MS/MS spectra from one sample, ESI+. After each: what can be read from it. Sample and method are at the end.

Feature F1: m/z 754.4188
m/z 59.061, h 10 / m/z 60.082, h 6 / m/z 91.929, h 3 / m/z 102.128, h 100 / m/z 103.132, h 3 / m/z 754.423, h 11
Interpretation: Small ions: 102.128 C6H16N+, 60.082 C3H10N+, 59.061 C2H7N2+. Retention time: 3.5 min.

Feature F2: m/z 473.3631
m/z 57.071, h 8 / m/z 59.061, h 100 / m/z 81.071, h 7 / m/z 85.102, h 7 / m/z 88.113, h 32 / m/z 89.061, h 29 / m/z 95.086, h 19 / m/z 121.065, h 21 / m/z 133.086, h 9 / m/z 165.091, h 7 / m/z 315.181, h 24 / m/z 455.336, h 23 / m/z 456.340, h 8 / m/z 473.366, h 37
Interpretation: Small ions: 95.086 C7H11+, 89.061 C4H9O2+, 88.113 C5H14N+, 85.102 C6H13+, 81.071 C6H9+, 59.061 C2H7N2+, 57.071 C4H9+. Commonly read as 89.061 (polyethylene glycol unit), though other structures fit. Retention time: 3.7 min.

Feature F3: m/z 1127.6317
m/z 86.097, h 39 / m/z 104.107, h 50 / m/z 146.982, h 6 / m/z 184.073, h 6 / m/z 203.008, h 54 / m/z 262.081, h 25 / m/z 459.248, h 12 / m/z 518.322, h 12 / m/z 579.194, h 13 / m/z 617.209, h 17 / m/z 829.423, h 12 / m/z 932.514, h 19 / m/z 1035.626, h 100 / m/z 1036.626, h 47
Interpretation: Small ions: 104.107 C5H14NO+, 86.097 C5H12N+. Commonly read as 104.107 (choline), though other structures fit. Retention time: 3.9 min.

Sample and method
Organism: Homo sapiens
Instrument: Q-Exactive
Preparation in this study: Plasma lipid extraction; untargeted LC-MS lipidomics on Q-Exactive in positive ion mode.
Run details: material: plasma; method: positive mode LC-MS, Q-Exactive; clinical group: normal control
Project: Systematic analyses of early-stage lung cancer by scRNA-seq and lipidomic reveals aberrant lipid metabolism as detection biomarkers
